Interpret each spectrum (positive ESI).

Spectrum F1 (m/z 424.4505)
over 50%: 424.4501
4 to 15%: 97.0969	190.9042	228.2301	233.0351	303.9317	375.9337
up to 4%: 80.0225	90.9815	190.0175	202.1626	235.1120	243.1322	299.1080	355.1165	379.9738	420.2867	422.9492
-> Best ion formula, uncertain: C28H58NO+. This scan alone may not settle the call. tR 9.9 min.

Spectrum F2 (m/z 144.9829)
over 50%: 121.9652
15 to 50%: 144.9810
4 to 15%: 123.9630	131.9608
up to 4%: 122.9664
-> Best ion formula, uncertain: C5H2N2NaS+. This spectrum alone may not be enough to confirm it. Some main peaks are unassigned, so the spectrum may be mixed. tR 10.1 min.

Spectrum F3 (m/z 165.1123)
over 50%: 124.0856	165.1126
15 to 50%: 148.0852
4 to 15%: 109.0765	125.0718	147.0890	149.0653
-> Losses from the precursor: NH3 to 148.0852. Low-mass fragments fit 148.0852 C8H10N3+, 124.0856 C6H10N3+. tR 10.2 min.

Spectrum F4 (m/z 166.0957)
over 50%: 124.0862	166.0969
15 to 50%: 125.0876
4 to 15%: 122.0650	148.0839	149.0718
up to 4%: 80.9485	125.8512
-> Ranked ion formulas (unconfirmed): C6H13N3NaO+ (48% of fragment height). tR 10.2 min.

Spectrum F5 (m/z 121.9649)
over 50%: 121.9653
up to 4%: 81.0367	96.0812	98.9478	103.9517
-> Likely inorganic or metal-containing ion. tR 10.2 min.

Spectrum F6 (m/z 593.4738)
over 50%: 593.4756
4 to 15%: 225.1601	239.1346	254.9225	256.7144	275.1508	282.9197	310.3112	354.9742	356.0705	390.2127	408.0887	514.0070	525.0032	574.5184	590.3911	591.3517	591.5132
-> Best ion formula, uncertain: C36H65O6+. This scan alone may not settle the call. tR 10.2 min.

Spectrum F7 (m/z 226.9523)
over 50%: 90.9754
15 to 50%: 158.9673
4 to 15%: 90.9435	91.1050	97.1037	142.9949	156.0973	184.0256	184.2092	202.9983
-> Reads as salt cluster ion (C3H3O6Na4+). tR 10.3 min.

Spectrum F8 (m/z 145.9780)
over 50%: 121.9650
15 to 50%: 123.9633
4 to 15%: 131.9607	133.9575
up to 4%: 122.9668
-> Likely inorganic or metal-containing ion. tR 10.3 min.

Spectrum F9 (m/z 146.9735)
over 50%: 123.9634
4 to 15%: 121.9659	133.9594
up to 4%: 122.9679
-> Likely inorganic or metal-containing ion. tR 10.3 min.

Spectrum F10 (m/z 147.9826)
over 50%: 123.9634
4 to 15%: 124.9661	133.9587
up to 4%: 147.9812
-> Likely inorganic or metal-containing ion. tR 10.3 min.

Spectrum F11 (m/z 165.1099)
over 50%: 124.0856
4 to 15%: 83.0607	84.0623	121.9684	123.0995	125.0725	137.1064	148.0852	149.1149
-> Losses from the precursor: C2H2O to 123.0995. Low-mass fragments fit 148.0852 C8H10N3+, 83.0607 C4H7N2+. tR 10.4 min.

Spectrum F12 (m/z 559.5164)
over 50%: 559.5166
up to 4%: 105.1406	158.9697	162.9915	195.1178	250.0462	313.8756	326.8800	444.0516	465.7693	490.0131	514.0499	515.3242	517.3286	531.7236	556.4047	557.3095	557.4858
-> Best ion formula, uncertain: C34H68N2NaO2+. This ion alone may not settle the call. tR 10.4 min.

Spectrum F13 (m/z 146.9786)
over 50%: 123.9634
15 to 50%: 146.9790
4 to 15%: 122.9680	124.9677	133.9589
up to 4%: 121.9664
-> Likely inorganic or metal-containing ion. tR 10.4 min.

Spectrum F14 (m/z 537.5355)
over 50%: 282.2779 [C18H36NO+]
15 to 50%: 283.2871	299.3059	537.5381 [C34H69N2O2+ (precursor)]
4 to 15%: 281.2933 [C18H37N2+]	381.2534
up to 4%: 93.0708	132.9850	133.0831	135.0046	159.0578	169.0339	231.0271	284.2922	302.1847	400.9997	450.4164	477.2645
-> [M+H]+ of C34H68N2O2; a weak lead is N-[2-(hexadecanoylamino)ethyl]hexadecanamide, CCCCCCCCCCCCCCCC(=O)NCCNC(=O)CCCCCCCCCCCCCCC or something close to it. Likely class: Fatty Acyls. This scan alone may not settle the call. tR 10.4 min.
Possible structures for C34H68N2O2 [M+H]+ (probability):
- N-[2-(hexadecanoylamino)ethyl]hexadecanamide, CCCCCCCCCCCCCCCC(=O)NCCNC(=O)CCCCCCCCCCCCCCC, p=0.59
- other, p=0.41

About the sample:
Sample origin: Homo sapiens
MS platform: maXis
Study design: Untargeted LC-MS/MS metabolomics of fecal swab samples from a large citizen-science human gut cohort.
Run details: material: feces; clinical group: healthy; extract: 90% ethanol, resuspended in 50% methanol
Title: AmericanGut3K dataset
Keywords: Fecal
MassIVE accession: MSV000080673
